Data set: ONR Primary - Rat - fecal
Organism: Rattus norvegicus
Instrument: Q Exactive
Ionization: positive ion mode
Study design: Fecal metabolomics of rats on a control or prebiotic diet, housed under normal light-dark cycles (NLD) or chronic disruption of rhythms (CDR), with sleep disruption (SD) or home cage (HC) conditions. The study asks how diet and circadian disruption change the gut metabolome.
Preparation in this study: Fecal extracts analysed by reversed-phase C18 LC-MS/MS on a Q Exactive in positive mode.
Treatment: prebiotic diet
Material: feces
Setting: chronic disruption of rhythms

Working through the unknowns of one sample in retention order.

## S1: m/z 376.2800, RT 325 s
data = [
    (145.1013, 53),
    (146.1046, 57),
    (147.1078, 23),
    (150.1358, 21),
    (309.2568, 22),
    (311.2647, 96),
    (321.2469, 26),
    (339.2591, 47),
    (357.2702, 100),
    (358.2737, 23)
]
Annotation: Small ions: 145.1013 C11H13+.

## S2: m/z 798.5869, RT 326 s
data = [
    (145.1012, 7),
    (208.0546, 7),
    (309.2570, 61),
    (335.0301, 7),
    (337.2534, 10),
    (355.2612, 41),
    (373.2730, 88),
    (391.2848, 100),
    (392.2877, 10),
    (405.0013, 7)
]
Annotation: [2M+NH4]+ of C24H38O4; probably 12-Ketolithocholic acid, CC(CCC(=O)O)C1CCC2C3CCC4CC(O)CCC4(C)C3CC(=O)C12C or a near isomer. Another ion of the same compound would help confirm this.
Peak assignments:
- m/z 145.1012 C11H13+
- m/z 309.2570 C23H33+
- m/z 337.2534 C24H33O+
- m/z 373.2730 C24H37O3+
- m/z 391.2848 C24H39O4+

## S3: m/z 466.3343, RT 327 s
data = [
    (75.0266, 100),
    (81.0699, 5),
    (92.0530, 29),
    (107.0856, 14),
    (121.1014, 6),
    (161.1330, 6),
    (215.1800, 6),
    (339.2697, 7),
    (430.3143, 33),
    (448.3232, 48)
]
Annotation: [M+H]+ of C27H47NO3S; a weak lead is CSCCNC(=O)CCC(C)C1CCC2C3C(O)CC4CC(O)CCC4(C)C3CCC12C or something close to it. Class: Steroids and steroid derivatives.
Chance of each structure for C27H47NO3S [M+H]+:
- CSCCNC(=O)CCC(C)C1CCC2C3C(O)CC4CC(O)CCC4(C)C3CCC12C: 19%
- CSCCNC(=O)CCC(C)C1CCC2C3CCC4CC(O)CCC4(C)C3CC(O)C12C: 8%
- CSCCNC(=O)CCC(C)C1CCC2C3CC(O)C4CC(O)CCC4(C)C3CCC12C (in silico): 5%
- none of these: 68%
Peak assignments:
- m/z 75.0266 C3H7S+
- m/z 81.0699 C6H9+
- m/z 92.0530 C3H10NS+
- m/z 107.0856 C8H11+
- m/z 121.1014 C9H13+
- m/z 161.1330 C12H17+
- m/z 215.1800 C16H23+
- m/z 430.3143 C27H44NOS+ loss of 2 H2O
- m/z 448.3232 C27H46NO2S+ loss of H2O

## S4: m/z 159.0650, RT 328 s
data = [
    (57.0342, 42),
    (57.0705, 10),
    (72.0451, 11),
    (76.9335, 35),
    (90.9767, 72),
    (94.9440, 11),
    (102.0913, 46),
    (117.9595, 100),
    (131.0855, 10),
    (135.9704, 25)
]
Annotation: Likely inorganic or metal-containing ion. This scan alone may not settle the call.

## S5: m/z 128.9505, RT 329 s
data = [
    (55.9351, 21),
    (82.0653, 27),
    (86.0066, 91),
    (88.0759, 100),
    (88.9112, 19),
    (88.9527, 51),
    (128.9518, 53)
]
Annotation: Likely inorganic or metal-containing ion. This scan alone may not settle the call.

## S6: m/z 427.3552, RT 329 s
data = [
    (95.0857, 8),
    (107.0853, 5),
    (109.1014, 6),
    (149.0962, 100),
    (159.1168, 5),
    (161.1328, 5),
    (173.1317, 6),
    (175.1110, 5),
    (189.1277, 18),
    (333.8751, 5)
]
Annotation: Likely formula C29H46O2 ([M+H]+, ion C29H47O2+).
Chance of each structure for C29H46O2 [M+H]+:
- CC(C)=CCCC(C)=CCCC(C)CCCC1(C)CCc2c(C)c(O)c(C)c(C)c2O1: 14%
- CC(=CCCC1(C)CCc2c(C)cc(C)c(C)c2O1)CCC=C(C)CCCC(C)CO (in silico): 9%
- none of these: 77%
Peak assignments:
- m/z 95.0857 C7H11+
- m/z 107.0853 C8H11+
- m/z 109.1014 C8H13+
- m/z 149.0962 C10H13O+
- m/z 159.1168 C12H15+
- m/z 161.1328 C12H17+
- m/z 173.1317 C13H17+
- m/z 175.1110 C12H15O+
- m/z 189.1277 C13H17O+

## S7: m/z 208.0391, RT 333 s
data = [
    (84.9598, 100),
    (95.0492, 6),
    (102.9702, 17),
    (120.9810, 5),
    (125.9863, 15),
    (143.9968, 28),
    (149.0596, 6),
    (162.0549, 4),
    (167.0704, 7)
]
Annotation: Likely inorganic or metal-containing ion.

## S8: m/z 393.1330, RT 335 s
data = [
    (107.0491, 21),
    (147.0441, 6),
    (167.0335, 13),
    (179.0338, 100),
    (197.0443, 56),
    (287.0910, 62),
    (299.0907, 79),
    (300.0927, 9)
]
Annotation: [M+H]+ of C23H20O6; a weak lead is methylphelligrin A, COc1cc2c(c(O)c1Cc1ccccc1O)C(=O)CC(c1ccc(O)cc1)O2 or something close to it. Class: Diarylheptanoids.
Chance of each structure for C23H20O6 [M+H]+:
- COc1cc(O)c(Cc2ccccc2O)c(O)c1C(=O)C=Cc1ccc(O)cc1: 17%
- methylphelligrin A, COc1cc2c(c(O)c1Cc1ccccc1O)C(=O)CC(c1ccc(O)cc1)O2: 14%
- Methylphelligrin B, COc1cc(O)c2c(c1Cc1ccccc1O)OC(c1ccc(O)cc1)CC2=O: 11%
- COc1cc(O)c(Cc2ccccc2O)c2c1C(=O)CC(c1ccc(O)cc1)O2 (in silico): 10%
- none of these: 48%
Peak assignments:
- m/z 107.0491 C7H7O+
- m/z 147.0441 C9H7O2+
- m/z 167.0335 C8H7O4+
- m/z 179.0338 C9H7O4+
- m/z 197.0443 C9H9O5+
- m/z 287.0910 C16H15O5+
- m/z 299.0907 C17H15O5+ loss of C6H6O

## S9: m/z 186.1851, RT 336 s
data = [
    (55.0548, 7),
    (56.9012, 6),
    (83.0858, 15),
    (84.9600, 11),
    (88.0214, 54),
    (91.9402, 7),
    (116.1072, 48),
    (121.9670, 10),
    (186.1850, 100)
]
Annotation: Ion formula C11H24NO+; adduct and structure open. This scan alone may not settle the call.

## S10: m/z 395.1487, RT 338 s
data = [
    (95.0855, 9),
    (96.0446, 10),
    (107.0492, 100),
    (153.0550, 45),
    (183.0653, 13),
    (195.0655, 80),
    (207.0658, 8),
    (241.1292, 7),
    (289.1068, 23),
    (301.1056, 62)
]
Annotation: Tentatively COc1cc(O)c(Cc2ccccc2O)c(O)c1C(=O)CCc1ccc(O)cc1 (C23H22O6, [M+H]+). Class: Diarylheptanoids.
Chance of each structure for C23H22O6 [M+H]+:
- COc1cc(O)c(Cc2ccccc2O)c(O)c1C(=O)CCc1ccc(O)cc1: 57%
- none of these: 43%
Peak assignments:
- m/z 95.0855 C7H11+
- m/z 107.0492 C7H7O+
- m/z 153.0550 C8H9O3+
- m/z 183.0653 C9H11O4+
- m/z 195.0655 C10H11O4+
- m/z 207.0658 C11H11O4+
- m/z 289.1068 C16H17O5+

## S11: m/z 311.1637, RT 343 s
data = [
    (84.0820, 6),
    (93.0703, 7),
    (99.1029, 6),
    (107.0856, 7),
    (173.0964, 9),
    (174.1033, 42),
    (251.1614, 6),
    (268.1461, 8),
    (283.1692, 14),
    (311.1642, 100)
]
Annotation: Mass differences fit CO to 283.1692. Small ions: 107.0856 C8H11+, 93.0703 C7H9+.

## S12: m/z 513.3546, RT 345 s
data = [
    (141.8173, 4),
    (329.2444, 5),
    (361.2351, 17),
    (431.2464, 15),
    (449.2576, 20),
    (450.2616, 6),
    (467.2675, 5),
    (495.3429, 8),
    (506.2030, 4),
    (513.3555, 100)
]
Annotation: Tentative composition C30H50NaO5+. This scan alone may not settle the call.

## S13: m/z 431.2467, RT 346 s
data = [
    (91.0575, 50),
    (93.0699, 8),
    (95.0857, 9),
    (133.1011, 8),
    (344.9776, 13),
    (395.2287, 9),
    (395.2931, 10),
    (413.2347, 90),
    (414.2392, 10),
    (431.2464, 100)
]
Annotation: Small ions: 133.1011 C10H13+, 95.0857 C7H11+, 93.0699 C7H9+.

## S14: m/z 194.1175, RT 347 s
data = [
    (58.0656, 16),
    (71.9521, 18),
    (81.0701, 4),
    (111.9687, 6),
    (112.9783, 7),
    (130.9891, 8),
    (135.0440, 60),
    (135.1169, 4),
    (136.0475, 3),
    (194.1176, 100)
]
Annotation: Likely formula C11H16NO2 ([M]+, ion C11H16NO2+).
Chance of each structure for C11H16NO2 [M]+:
- (4-carboxyphenyl)methyl-trimethylazanium, C[N+](C)(C)Cc1ccc(C(=O)O)cc1: 48%
- (3-carboxyphenyl)methyl-trimethylazanium, C[N+](C)(C)Cc1cccc(C(=O)O)c1: 3%
- none of these: 49%
Peak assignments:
- m/z 58.0656 C3H8N+
- m/z 81.0701 C6H9+
- m/z 135.0440 C8H7O2+ loss of C3H9N
- m/z 135.1169 C10H15+ loss of CHNO2
- m/z 194.1176 C11H16NO2+ (precursor)

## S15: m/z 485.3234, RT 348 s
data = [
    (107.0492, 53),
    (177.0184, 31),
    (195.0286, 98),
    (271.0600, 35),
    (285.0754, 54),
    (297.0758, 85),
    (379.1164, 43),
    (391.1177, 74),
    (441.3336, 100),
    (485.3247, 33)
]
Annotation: Mass differences fit CO2 to 441.3336. Small ions: 107.0492 C7H7O+.
